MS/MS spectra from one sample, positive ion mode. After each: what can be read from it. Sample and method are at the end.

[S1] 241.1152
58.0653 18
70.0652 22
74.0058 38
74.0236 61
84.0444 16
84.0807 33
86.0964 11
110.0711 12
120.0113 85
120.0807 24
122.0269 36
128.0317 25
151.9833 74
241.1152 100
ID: Ion formula probably C9H18N2NaO4+. It comes off at 0.6 min.

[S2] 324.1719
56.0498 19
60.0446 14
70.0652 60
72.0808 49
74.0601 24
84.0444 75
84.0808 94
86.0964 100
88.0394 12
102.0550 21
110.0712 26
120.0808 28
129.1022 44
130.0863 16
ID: By mass alone: 130.0863 C6H12NO2+, 129.1022 C6H13N2O+, 120.0808 C8H10N+, 110.0712 C5H8N3+, 102.0550 C4H8NO2+, 88.0394 C3H6NO2+, 86.0964 C5H12N+, 84.0808 C5H10N+, 84.0444 C4H6NO+, 74.0601 C3H8NO+, 72.0808 C4H10N+, 70.0652 C4H8N+, 60.0446 C2H6NO+, 56.0498 C3H6N+. Commonly read as 120.0808 (phenylalanine immonium), 110.0712 (histidine immonium), 86.0964 (leucine or isoleucine immonium), though other structures fit. No formula scored well. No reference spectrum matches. It comes off at 0.8 min.

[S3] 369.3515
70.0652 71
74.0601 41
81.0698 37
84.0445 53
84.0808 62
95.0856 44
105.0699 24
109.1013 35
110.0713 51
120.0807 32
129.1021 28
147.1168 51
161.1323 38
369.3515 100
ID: By mass alone: 161.1323 C12H17+, 147.1168 C11H15+, 129.1021 C6H13N2O+, 120.0807 C8H10N+, 110.0713 C5H8N3+, 109.1013 C8H13+, 105.0699 C8H9+, 95.0856 C7H11+, 84.0808 C5H10N+, 84.0445 C4H6NO+, 81.0698 C6H9+, 74.0601 C3H8NO+, 70.0652 C4H8N+. Commonly read as 120.0807 (phenylalanine immonium), 110.0713 (histidine immonium), 84.0808 (lysine or pipecolate immonium), though other structures fit. No formula scored well. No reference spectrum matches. It comes off at 1.6 min.

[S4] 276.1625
55.0546 59 C4H7+
58.9953 7 C2H3S+
67.0544 8 C5H7+
69.0699 14 C5H9+
86.0059 7 C3H4NS+
93.0699 8 C7H9+
95.0856 8 C7H11+
97.1012 100 C7H13+
129.1273 30 C8H17O+
132.0114 10 C4H6NO2S+
148.0427 9 C5H10NO2S+
244.1366 8 C12H22NO2S+ (CH4O lost)
258.1159 7
276.1626 14 precursor
ID: Ion C13H26NO3S+, likely [M+H]+ of C13H25NO3S; structure open. It comes off at 2.6 min.

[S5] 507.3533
57.0702 16 C4H9+
86.0964 14 C5H12N+
104.1069 14 C5H14NO+
105.1103 3
124.9998 6
126.0549 3
184.0733 19
185.0766 5
209.1282 7 C11H17N2O2+
275.1754 5 C16H23N2O2+
292.2018 4
293.1855 6 C16H25N2O3+
302.1855 10
376.2591 100
ID: Ion formula probably C25H48N4NaO5+. This ion alone may not settle the call. It comes off at 2.8 min.

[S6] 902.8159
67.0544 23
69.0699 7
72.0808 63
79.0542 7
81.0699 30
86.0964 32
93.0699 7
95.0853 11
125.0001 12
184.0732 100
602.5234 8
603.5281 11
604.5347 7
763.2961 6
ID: By mass alone: 95.0853 C7H11+, 93.0699 C7H9+, 86.0964 C5H12N+, 81.0699 C6H9+, 79.0542 C6H7+, 72.0808 C4H10N+, 69.0699 C5H9+, 67.0544 C5H7+. No formula scored well. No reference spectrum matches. It comes off at 4.0 min.

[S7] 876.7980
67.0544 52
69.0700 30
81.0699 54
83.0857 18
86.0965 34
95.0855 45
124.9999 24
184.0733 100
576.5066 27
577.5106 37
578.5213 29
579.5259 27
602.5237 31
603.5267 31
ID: By mass alone: 95.0855 C7H11+, 86.0965 C5H12N+, 83.0857 C6H11+, 81.0699 C6H9+, 69.0700 C5H9+, 67.0544 C5H7+. No formula scored well. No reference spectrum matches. It comes off at 4.0 min.

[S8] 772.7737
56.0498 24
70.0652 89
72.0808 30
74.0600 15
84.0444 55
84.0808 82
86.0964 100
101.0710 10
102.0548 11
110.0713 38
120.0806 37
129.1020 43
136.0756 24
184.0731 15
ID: By mass alone: 136.0756 C8H10NO+, 129.1020 C6H13N2O+, 120.0806 C8H10N+, 110.0713 C5H8N3+, 102.0548 C4H8NO2+, 101.0710 C4H9N2O+, 86.0964 C5H12N+, 84.0808 C5H10N+, 84.0444 C4H6NO+, 74.0600 C3H8NO+, 72.0808 C4H10N+, 70.0652 C4H8N+, 56.0498 C3H6N+. Commonly read as 136.0756 (tyrosine immonium), 120.0806 (phenylalanine immonium), 110.0713 (histidine immonium), though other structures fit. No formula scored well. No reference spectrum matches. It comes off at 5.9 min.

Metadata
Organism: Mus musculus
MS platform: Q Exactive
Sample: treatment: uninfected control; health: healthy; material: small intestine tissue; setting: ileum; distance from anus: 15 cm; time: 12 days post infection; method: C8 reverse phase, positive mode, Q Exactive ddMS2
Study: Mice GIMap Small-Intestine Positive
